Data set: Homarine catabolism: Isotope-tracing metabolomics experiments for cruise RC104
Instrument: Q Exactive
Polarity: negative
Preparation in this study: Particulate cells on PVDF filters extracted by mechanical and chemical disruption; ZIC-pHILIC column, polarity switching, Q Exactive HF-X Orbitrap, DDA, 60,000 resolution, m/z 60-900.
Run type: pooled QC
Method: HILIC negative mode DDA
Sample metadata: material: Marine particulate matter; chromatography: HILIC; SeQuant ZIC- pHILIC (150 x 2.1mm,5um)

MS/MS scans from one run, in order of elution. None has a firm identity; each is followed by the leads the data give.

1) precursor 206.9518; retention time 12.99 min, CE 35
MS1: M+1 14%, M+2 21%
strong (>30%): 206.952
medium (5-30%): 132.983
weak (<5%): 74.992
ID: Likely inorganic or metal-containing ion. This scan alone may not settle the call. Confidence 0.78.

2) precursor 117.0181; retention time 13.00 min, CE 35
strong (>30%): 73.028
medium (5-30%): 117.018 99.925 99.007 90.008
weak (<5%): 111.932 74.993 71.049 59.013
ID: Precursor loses HCN to 90.008, CO2 to 73.028. Formula: undetermined. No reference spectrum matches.

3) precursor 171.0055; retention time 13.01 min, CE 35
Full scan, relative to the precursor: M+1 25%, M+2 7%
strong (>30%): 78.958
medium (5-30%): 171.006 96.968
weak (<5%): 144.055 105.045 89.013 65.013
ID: Likely inorganic or metal-containing ion. Confidence 0.65.

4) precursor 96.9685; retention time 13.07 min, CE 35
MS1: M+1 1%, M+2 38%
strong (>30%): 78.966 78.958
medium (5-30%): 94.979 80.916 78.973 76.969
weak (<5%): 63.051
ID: Likely inorganic or metal-containing ion. Confidence 0.80.

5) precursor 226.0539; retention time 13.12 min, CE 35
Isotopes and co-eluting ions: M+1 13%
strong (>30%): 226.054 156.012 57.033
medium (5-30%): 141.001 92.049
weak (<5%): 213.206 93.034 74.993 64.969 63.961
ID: Tentative composition C10H12NO3S-. This spectrum alone may not be enough to confirm it.

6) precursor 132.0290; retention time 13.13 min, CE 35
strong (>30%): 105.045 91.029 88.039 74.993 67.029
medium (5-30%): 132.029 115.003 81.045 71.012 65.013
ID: Precursor loses CO2 to 88.039. Formula: undetermined. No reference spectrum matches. The spectrum may be mixed.

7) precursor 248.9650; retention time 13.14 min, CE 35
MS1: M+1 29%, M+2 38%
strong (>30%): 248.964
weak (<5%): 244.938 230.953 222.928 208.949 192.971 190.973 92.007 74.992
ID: Likely inorganic or metal-containing ion. Confidence 0.80.

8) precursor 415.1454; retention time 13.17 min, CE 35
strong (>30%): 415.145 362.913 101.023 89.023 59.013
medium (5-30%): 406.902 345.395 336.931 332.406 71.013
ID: C15H27O13-; most likely C15H28O13 as [M-H]-. No structure assigned.

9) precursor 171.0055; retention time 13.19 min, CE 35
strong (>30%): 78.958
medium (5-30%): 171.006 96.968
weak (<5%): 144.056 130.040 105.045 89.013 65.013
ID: Likely inorganic or metal-containing ion. Confidence 0.65.

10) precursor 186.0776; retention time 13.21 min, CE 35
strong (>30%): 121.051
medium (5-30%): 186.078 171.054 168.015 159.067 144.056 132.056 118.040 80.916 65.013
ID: Tentative composition C9H8N5-. This scan alone may not settle the call.

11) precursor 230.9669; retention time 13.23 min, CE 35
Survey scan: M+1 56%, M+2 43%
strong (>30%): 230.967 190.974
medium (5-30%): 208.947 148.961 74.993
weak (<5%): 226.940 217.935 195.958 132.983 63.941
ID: Likely inorganic or metal-containing ion. Confidence 0.80.

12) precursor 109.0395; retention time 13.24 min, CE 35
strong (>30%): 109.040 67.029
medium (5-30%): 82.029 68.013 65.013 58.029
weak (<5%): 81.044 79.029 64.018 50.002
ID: Precursor loses HCN to 82.029, C2H2O to 67.029. Formula: undetermined. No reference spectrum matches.

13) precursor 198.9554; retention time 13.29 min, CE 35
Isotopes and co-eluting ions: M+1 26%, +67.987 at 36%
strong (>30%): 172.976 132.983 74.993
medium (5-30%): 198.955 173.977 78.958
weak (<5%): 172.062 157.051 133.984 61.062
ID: Likely inorganic or metal-containing ion. Confidence 0.80.

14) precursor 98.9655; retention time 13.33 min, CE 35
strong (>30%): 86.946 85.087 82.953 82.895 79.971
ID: Likely inorganic or metal-containing ion. Confidence 0.65.

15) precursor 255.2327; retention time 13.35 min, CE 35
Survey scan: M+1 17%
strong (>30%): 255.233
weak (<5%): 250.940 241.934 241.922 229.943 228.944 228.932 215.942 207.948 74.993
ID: Ion formula C16H31O2-; adduct and structure open.

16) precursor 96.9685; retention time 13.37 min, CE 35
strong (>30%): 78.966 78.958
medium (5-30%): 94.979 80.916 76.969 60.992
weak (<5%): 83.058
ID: Likely inorganic or metal-containing ion. Confidence 0.80.

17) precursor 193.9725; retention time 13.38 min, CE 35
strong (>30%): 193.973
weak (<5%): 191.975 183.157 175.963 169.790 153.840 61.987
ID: Likely inorganic or metal-containing ion. Confidence 0.65.

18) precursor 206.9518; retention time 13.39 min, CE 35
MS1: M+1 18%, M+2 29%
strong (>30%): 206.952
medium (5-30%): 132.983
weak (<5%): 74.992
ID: Likely inorganic or metal-containing ion. This scan alone may not settle the call. Confidence 0.78.

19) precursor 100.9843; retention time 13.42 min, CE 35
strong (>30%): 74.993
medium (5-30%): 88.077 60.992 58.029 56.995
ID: Precursor loses CO2 to 56.995. Formula: undetermined. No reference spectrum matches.

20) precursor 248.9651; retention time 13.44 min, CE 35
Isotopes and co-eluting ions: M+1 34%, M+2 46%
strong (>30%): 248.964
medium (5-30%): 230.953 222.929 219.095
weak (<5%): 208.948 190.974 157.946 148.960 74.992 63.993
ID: Likely inorganic or metal-containing ion. Confidence 0.65.

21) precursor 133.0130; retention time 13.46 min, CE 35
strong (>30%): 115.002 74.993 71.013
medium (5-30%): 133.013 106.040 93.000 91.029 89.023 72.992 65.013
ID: Precursor loses H2O to 115.002. Formula: undetermined. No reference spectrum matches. The spectrum may be mixed.

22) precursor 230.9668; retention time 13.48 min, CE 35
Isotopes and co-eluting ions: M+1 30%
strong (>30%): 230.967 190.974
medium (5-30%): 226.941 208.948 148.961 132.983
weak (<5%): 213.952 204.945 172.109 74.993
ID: Likely inorganic or metal-containing ion. Confidence 0.80.

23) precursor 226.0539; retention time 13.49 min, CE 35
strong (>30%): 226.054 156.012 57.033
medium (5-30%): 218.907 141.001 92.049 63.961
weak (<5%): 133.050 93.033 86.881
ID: Tentative composition C10H12NO3S-. This spectrum alone may not be enough to confirm it.

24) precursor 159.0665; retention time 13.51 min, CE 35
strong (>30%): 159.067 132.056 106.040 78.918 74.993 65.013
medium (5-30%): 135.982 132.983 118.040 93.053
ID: Precursor loses HCN to 132.056. Formula: undetermined. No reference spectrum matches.

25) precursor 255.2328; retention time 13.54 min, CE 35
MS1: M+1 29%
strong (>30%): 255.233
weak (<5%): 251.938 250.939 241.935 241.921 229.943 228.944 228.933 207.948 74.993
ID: Ion formula C16H31O2-; adduct and structure open.

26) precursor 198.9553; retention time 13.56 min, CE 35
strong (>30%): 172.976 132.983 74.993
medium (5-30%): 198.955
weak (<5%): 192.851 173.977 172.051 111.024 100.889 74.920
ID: Likely inorganic or metal-containing ion. Confidence 0.80.

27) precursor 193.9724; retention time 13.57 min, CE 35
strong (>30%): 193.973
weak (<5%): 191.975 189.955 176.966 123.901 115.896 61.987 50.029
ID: Likely inorganic or metal-containing ion. Confidence 0.65.

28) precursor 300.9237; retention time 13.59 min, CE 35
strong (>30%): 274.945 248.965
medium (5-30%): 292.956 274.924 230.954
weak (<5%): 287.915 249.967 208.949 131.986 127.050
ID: Likely inorganic or metal-containing ion. Confidence 0.80.

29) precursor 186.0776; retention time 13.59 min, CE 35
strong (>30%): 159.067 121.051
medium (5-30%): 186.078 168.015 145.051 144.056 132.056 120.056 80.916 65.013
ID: Precursor loses HCN to 159.067. By mass alone: 159.067 C7H11O4-, 145.051 C6H9O4-. Candidate ion formulas, none certain: C8H12NO4-, score 0.36. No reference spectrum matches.

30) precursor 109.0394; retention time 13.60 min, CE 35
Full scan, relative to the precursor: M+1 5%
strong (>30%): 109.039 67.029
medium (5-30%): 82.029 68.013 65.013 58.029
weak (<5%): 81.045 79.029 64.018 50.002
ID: Precursor loses HCN to 82.029, C2H2O to 67.029. Formula: undetermined. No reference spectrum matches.
